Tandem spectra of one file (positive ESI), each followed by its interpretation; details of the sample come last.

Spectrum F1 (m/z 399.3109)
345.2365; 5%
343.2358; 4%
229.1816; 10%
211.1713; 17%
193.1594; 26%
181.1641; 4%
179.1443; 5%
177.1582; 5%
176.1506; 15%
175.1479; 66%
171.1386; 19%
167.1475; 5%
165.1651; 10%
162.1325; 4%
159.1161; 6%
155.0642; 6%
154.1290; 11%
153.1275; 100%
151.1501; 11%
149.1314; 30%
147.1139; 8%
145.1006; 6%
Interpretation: Tentative composition C23H43O5+. Observed at 4.2 min.
Annotated peaks: 193.1594: C13H21O+; 175.1479: C13H19+; 171.1386: C10H19O2+; 153.1275: C10H17O+

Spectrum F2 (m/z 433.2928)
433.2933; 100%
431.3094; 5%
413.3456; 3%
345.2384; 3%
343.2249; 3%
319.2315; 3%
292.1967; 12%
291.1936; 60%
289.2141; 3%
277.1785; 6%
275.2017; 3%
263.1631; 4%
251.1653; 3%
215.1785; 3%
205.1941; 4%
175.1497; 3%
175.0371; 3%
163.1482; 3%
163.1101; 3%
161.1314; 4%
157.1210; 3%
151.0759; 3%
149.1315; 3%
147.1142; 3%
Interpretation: C24H42NaO5+; most likely C24H42O5 as [M+Na]+. No structure assigned. Another ion of the same compound would help confirm this. Observed at 4.3 min.
Annotated peaks: 433.2933: C24H42NaO5+ precursor; 343.2249: C20H32NaO3+; 291.1936: C16H28NaO3+; 289.2141: C17H30NaO2+; 277.1785: C17H25O3+; 263.1631: C16H23O3+; 215.1785: C16H23+; 205.1941: C15H25+; 175.0371: C8H8NaO3+; 151.0759: C9H11O2+

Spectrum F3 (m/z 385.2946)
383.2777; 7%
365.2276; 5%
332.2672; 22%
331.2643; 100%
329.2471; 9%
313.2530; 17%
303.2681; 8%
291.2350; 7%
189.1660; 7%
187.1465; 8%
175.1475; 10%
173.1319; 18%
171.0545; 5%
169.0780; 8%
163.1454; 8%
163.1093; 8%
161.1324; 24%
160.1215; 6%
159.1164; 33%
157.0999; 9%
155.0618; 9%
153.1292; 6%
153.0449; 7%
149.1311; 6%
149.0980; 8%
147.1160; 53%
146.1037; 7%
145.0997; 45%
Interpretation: Tentative composition C22H41O5+. Observed at 4.4 min.

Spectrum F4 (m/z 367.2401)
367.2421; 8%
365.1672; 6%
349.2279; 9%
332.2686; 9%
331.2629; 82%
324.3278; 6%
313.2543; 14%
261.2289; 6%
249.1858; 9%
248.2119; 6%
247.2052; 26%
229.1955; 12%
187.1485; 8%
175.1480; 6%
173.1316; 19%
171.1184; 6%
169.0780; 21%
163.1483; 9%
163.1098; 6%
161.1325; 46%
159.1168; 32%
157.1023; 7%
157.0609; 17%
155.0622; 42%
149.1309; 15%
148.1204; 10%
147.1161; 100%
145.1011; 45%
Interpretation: Tentative composition C22H36ClO2+. Observed at 4.5 min.
Annotated peaks: 367.2421: C22H36ClO2+ precursor; 349.2279: C22H34ClO+; 331.2629: C22H35O2+; 247.2052: C17H27O+; 229.1955: C17H25+; 187.1485: C14H19+; 175.1480: C13H19+; 173.1316: C13H17+; 169.0780: C10H14Cl+; 155.0622: C9H12Cl+

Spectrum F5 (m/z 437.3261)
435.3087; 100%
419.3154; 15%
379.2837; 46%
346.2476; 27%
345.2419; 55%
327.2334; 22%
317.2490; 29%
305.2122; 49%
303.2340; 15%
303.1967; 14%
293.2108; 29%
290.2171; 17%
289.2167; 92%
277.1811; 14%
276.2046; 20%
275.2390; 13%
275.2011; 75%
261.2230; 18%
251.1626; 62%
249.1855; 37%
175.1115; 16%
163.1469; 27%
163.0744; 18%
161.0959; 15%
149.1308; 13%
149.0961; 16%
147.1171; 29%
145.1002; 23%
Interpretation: Tentative composition C26H45O5+. Observed at 4.5 min.

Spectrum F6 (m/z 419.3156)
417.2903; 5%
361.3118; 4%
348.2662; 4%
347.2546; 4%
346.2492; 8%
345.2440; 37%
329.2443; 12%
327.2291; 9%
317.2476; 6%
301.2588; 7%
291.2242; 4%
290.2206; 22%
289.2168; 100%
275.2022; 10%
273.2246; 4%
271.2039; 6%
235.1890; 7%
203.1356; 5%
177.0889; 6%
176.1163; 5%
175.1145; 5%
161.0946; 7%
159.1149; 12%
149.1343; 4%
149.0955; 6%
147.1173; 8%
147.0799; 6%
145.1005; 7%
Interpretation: Tentative composition C26H43O4+. Observed at 4.6 min.
Candidates for C26H42O4 [M+H]+, with the chance of each: Maxacalcitol, C=C1C(=CC=C2CCCC3(C)C2CCC3C(C)OCCC(C)(C)O)CC(O)CC1O, p=17%; none of these, p=83%
Annotated peaks: 317.2476: C21H33O2+; 289.2168: C19H29O2+; 149.0955: C10H13O+; 147.0799: C10H11O+

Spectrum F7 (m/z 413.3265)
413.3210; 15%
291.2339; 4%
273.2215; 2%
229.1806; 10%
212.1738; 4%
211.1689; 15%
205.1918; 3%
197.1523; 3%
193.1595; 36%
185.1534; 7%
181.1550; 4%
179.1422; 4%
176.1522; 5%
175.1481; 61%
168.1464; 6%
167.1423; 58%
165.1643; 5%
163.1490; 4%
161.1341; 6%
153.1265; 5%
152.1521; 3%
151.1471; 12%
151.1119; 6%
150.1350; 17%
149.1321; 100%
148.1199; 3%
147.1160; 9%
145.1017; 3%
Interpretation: C24H45O5+; most likely C24H44O5 as [M+H]+. No structure assigned. Observed at 4.6 min.
Candidates for C24H44O5 [M+H]+, with the chance of each: CCCCCCCCCCC(O)=CC(=O)OC(CCCCCCCC)CC(=O)O (in silico), p=6%; CCCCCCCCCCC(=CC(=O)O)OC(=O)CC(O)CCCCCCCC (in silico), p=6%; none of these, p=88%
Annotated peaks: 413.3210: C24H45O5+ precursor; 211.1689: C13H23O2+; 193.1595: C13H21O+; 185.1534: C11H21O2+; 175.1481: C13H19+; 167.1423: C11H19O+; 165.1643: C12H21+; 153.1265: C10H17O+; 151.1471: C11H19+; 151.1119: C10H15O+

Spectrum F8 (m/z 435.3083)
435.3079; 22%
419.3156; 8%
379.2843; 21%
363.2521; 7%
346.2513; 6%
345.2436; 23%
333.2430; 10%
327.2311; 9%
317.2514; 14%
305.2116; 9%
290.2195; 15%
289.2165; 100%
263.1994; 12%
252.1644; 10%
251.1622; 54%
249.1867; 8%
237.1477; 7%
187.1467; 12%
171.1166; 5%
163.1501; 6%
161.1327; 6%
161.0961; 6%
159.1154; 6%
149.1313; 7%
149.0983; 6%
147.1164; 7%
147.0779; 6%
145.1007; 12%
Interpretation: Ion formula C24H44NaO5+; adduct and structure open. Another ion of the same compound would help confirm this. Observed at 4.6 min.

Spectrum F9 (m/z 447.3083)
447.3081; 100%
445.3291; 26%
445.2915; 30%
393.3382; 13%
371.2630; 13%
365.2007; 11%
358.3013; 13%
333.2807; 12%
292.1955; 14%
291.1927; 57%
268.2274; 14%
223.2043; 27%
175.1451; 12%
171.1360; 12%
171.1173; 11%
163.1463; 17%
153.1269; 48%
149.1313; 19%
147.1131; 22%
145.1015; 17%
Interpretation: Ion formula C25H44NaO5+; adduct and structure open. Another ion of the same compound would help confirm this. Observed at 4.6 min.

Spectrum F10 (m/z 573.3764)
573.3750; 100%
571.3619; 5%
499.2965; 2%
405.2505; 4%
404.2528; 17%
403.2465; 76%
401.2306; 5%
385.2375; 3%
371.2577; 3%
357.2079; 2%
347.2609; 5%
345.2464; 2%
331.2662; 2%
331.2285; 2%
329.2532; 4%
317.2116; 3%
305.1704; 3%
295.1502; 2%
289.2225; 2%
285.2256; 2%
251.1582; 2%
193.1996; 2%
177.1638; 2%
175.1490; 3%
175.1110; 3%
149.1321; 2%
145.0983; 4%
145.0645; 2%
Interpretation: Tentative composition C32H54NaO7+. Another ion of the same compound would help confirm this. Observed at 4.6 min.
Annotated peaks: 573.3750: C32H54NaO7+ precursor; 403.2465: C24H35O5+

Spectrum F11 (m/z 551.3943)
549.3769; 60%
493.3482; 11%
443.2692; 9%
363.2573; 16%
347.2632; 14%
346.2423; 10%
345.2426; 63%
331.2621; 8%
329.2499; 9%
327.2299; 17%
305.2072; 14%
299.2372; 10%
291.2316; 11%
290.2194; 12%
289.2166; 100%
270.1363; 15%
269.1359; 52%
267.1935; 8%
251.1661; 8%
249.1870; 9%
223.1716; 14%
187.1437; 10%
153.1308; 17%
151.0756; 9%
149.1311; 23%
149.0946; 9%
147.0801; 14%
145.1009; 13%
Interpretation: Tentative composition C32H55O7+. Observed at 4.6 min.

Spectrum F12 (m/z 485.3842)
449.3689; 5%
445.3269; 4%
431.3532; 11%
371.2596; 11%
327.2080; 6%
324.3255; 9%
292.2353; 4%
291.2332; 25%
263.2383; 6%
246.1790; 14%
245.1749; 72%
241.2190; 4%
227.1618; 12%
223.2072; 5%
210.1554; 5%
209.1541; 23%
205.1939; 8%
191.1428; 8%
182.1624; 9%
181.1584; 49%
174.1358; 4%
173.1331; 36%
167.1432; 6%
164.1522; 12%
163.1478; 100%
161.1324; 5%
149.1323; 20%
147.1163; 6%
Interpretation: C28H53O6+; most likely C28H52O6 as [M+H]+. No structure assigned. Observed at 4.7 min.
Candidates for C28H52O6 [M+H]+, with the chance of each: O=C(O)CCCCCCCCCCCCCCOC(=O)CCCCCCCCCCCC(=O)O (in silico), p=11%; CCCCCCCCCCCCCC(OC(=O)CCCCCCCCCCCC(=O)O)C(=O)O (in silico), p=3%; none of these, p=86%
Annotated peaks: 245.1749: C13H25O4+; 209.1541: C13H21O2+; 205.1939: C15H25+; 191.1428: C13H19O+; 181.1584: C12H21O+; 173.1331: C13H17+; 167.1432: C11H19O+

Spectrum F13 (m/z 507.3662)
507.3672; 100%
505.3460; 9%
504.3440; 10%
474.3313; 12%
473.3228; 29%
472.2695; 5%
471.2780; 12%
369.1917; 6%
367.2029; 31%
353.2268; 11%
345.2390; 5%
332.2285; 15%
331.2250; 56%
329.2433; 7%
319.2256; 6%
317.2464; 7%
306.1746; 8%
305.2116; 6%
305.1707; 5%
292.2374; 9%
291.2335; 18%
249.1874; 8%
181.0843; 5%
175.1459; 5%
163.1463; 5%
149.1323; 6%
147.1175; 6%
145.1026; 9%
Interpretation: Ion formula C28H52NaO6+; adduct and structure open. Another ion of the same compound would help confirm this. Observed at 4.7 min.

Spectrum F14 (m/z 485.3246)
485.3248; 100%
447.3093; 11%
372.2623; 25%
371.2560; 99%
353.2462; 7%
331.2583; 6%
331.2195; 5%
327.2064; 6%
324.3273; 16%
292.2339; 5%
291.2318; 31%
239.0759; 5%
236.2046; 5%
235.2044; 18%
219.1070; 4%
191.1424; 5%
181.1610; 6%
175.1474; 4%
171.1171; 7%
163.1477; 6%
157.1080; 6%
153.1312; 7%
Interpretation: Tentative composition C28H46NaO5+. Another ion of the same compound would help confirm this. Observed at 4.7 min.
Annotated peaks: 485.3248: C28H46NaO5+ precursor; 447.3093: C27H43O5+; 371.2560: C22H36NaO3+; 291.2318: C19H31O2+; 235.2044: C16H27O+; 191.1424: C13H19O+; 175.1474: C13H19+; 171.1171: C13H15+

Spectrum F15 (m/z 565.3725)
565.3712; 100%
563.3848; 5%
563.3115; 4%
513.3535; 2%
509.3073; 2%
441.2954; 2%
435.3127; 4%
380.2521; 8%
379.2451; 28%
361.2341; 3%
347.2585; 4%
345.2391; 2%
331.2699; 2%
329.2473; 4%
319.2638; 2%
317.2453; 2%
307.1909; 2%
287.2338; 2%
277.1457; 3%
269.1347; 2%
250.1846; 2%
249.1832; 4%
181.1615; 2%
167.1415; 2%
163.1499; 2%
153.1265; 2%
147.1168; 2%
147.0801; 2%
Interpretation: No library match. Formula: undetermined. Observed at 4.7 min.

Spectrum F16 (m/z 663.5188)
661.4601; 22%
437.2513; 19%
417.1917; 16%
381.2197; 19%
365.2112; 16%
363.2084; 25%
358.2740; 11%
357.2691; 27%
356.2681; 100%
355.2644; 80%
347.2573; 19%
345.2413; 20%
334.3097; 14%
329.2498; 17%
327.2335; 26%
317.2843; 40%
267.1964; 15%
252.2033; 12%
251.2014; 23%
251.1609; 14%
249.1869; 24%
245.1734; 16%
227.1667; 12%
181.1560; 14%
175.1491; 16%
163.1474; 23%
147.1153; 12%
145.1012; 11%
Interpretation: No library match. Formula: undetermined. Observed at 4.8 min.

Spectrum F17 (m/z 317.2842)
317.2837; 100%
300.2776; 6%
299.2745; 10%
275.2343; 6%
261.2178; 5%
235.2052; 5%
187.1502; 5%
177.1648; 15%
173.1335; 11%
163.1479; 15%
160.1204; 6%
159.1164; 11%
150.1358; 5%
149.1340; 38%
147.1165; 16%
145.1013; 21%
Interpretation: Tentative composition C22H37O+. Observed at 4.8 min.

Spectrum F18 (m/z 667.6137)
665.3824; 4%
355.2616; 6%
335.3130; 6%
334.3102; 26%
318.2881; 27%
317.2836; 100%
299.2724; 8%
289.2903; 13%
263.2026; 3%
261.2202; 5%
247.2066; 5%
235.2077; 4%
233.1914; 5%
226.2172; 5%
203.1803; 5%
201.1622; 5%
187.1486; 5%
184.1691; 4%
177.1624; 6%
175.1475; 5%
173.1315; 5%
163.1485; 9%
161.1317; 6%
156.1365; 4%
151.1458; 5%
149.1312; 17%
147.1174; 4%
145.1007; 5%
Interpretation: Tentative composition C44H79N2O2+. Another ion of the same compound would help confirm this. Observed at 4.8 min.
Annotated peaks: 334.3102: C22H40NO+; 317.2836: C22H37O+; 299.2724: C22H35+; 261.2202: C18H29O+; 226.2172: C14H28NO+; 187.1486: C14H19+; 175.1475: C13H19+; 173.1315: C13H17+

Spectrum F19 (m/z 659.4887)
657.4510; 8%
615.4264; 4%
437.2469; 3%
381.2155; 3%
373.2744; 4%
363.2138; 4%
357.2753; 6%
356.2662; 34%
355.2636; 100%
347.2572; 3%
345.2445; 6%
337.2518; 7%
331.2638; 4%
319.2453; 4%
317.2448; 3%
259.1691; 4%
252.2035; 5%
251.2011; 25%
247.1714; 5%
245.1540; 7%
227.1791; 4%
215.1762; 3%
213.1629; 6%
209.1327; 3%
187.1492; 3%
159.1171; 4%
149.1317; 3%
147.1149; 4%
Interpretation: C40H67O7+; most likely C40H66O7 as [M+H]+. No structure assigned. Observed at 4.8 min.
Annotated peaks: 355.2636: C24H35O2+; 337.2518: C24H33O+; 251.2011: C16H27O2+; 245.1540: C16H21O2+; 213.1629: C16H21+

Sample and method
MS platform: maXis
Run type: standard
Method: LC-MS/MS, maXis Q-ToF, positive mode
Material: synthetic acyl ester mixture with fatty acid C22:3
Title: Synthetic mixtures of acyl esters
Repository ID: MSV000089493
